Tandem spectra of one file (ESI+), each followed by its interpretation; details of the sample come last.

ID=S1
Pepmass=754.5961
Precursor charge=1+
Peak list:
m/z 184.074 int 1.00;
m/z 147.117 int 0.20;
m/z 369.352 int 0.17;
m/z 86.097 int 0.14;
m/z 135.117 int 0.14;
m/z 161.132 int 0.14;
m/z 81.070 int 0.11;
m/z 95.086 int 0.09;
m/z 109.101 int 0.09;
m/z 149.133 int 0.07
Low-mass fragments fit 161.132 C12H17+, 149.133 C11H17+, 147.117 C11H15+, 135.117 C10H15+, 109.101 C8H13+, 95.086 C7H11+, 86.097 C5H12N+, 81.070 C6H9+. Ranked ion formulas (unconfirmed): C40H85NO9P+ (score 0.32, explains 96%). tR 7.6 min.

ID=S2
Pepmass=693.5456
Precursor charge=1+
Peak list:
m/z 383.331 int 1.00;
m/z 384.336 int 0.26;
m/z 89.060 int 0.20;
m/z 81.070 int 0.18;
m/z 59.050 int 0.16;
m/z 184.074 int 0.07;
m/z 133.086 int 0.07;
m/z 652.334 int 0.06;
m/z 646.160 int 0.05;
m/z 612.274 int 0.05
Best ion formula, uncertain: C45H73O5+. Confidence 0.60. tR 7.3 min.
Peak assignments: 59.050: C3H7O+; 81.070: C6H9+; 383.331: C27H43O+

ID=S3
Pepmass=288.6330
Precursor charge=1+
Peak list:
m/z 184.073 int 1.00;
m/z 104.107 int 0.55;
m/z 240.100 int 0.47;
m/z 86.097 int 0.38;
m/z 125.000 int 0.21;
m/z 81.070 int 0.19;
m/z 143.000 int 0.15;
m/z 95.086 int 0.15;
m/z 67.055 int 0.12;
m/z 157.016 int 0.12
Low-mass fragments fit 86.097 C5H12N+, 81.070 C6H9+, 67.055 C5H7+. tR 4.9 min.

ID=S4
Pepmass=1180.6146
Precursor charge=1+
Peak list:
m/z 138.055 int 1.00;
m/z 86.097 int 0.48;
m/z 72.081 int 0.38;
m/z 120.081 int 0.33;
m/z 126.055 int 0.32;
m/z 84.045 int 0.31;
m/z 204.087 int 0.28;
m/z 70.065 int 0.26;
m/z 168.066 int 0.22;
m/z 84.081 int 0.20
Low-mass fragments fit 168.066 C8H10NO3+, 138.055 C7H8NO2+, 126.055 C6H8NO2+, 120.081 C8H10N+, 86.097 C5H12N+, 84.081 C5H10N+, 84.045 C4H6NO+, 72.081 C4H10N+, 70.065 C4H8N+. tR 4.0 min.

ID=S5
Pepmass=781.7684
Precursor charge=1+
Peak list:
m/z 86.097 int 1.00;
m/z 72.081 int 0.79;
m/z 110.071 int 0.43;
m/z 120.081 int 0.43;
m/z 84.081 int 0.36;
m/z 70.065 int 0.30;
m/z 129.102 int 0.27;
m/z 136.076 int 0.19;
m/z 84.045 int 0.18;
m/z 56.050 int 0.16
Low-mass fragments fit 136.076 C8H10NO+, 129.102 C6H13N2O+, 120.081 C8H10N+, 110.071 C5H8N3+, 86.097 C5H12N+, 84.081 C5H10N+, 84.045 C4H6NO+, 72.081 C4H10N+, 70.065 C4H8N+, 56.050 C3H6N+. tR 3.8 min.

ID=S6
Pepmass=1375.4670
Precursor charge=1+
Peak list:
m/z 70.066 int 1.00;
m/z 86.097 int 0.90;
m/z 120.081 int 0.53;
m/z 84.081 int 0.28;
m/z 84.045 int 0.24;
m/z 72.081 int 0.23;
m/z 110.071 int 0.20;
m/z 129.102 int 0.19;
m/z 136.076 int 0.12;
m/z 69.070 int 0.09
Low-mass fragments fit 136.076 C8H10NO+, 129.102 C6H13N2O+, 120.081 C8H10N+, 110.071 C5H8N3+, 86.097 C5H12N+, 84.081 C5H10N+, 84.045 C4H6NO+, 72.081 C4H10N+, 70.066 C4H8N+, 69.070 C5H9+. tR 3.7 min.

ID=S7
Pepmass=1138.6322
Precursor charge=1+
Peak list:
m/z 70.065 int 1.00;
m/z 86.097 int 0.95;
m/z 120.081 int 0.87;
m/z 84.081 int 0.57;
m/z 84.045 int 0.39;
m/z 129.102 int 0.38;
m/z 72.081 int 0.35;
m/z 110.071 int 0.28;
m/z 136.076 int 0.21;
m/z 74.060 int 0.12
Low-mass fragments fit 136.076 C8H10NO+, 129.102 C6H13N2O+, 120.081 C8H10N+, 110.071 C5H8N3+, 86.097 C5H12N+, 84.081 C5H10N+, 84.045 C4H6NO+, 74.060 C3H8NO+, 72.081 C4H10N+, 70.065 C4H8N+. tR 3.7 min.

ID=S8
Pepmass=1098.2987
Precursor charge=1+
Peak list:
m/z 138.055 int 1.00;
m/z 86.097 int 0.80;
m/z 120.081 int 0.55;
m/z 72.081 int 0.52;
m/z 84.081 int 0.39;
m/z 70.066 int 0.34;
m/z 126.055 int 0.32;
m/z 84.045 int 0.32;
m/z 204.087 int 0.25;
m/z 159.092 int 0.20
Low-mass fragments fit 159.092 C10H11N2+, 138.055 C7H8NO2+, 126.055 C6H8NO2+, 120.081 C8H10N+, 86.097 C5H12N+, 84.081 C5H10N+, 84.045 C4H6NO+, 72.081 C4H10N+, 70.066 C4H8N+. tR 4.6 min.

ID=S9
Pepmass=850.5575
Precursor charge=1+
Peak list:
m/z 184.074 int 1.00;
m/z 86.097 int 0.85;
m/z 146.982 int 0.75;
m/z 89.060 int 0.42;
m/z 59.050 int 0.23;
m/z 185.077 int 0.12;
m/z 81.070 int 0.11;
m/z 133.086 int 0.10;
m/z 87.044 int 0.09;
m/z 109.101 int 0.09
Low-mass fragments fit 133.086 C6H13O3+, 109.101 C8H13+, 89.060 C4H9O2+, 87.044 C4H7O2+, 86.097 C5H12N+, 81.070 C6H9+, 59.050 C3H7O+. tR 6.9 min.

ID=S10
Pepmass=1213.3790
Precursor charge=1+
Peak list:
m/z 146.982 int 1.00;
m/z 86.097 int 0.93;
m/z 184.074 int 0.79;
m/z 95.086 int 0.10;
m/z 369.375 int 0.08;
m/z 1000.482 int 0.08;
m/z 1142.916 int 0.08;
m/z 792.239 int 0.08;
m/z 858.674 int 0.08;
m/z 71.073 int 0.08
Low-mass fragments fit 95.086 C7H11+, 86.097 C5H12N+. tR 6.9 min.

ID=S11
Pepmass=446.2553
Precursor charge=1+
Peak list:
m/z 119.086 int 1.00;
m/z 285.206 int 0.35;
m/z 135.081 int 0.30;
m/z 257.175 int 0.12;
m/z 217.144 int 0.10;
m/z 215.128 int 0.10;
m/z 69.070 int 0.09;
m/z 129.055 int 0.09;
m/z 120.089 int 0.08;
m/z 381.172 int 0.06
Best ion formula, uncertain: C25H36NO6+. Confidence 0.53. tR 4.7 min.
Peak assignments: 69.070: C5H9+; 119.086: C9H11+; 129.055: C6H9O3+; 135.081: C9H11O+; 215.128: C11H19O4+; 217.144: C11H21O4+; 257.175: C14H25O4+; 285.206: C16H29O4+

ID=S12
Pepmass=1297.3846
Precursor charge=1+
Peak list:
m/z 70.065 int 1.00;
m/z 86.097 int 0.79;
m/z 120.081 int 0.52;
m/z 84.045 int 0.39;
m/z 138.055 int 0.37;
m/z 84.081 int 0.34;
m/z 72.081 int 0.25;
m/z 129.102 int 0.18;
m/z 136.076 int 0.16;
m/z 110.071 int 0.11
Low-mass fragments fit 138.055 C7H8NO2+, 136.076 C8H10NO+, 129.102 C6H13N2O+, 120.081 C8H10N+, 110.071 C5H8N3+, 86.097 C5H12N+, 84.081 C5H10N+, 84.045 C4H6NO+, 72.081 C4H10N+, 70.065 C4H8N+. tR 3.9 min.

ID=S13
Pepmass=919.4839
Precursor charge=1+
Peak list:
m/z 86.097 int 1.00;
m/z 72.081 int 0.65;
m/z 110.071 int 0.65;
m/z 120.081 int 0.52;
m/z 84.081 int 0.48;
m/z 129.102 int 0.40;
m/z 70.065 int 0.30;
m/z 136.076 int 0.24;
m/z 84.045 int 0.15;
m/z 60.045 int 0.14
Low-mass fragments fit 136.076 C8H10NO+, 129.102 C6H13N2O+, 120.081 C8H10N+, 110.071 C5H8N3+, 86.097 C5H12N+, 84.081 C5H10N+, 84.045 C4H6NO+, 72.081 C4H10N+, 70.065 C4H8N+, 60.045 C2H6NO+. tR 3.8 min.

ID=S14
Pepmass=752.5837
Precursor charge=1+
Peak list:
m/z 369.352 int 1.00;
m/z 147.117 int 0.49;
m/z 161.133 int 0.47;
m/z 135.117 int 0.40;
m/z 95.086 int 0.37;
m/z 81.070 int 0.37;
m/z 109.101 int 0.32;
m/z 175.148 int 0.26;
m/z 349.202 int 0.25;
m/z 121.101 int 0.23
Ranked ion formulas (unconfirmed): C47H78NO6+ (score 0.64, explains 88%). Under C47H78NO6+: peaks explained: 369.352 C27H45+, 349.202 C20H29O5+, 175.148 C13H19+, 161.133 C12H17+, 147.117 C11H15+, 135.117 C10H15+, 121.101 C9H13+, 109.101 C8H13+, 95.086 C7H11+, 81.070 C6H9+. tR 7.4 min.

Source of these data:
Source: Mus musculus
Mass spectrometer: Q Exactive
Preparation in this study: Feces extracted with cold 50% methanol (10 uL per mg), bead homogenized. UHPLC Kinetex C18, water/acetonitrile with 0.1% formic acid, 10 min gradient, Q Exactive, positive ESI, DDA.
Material: serum
Method: C18 positive mode DDA Q Exactive
Dataset: Maternal Infant Mouse Antibiotics
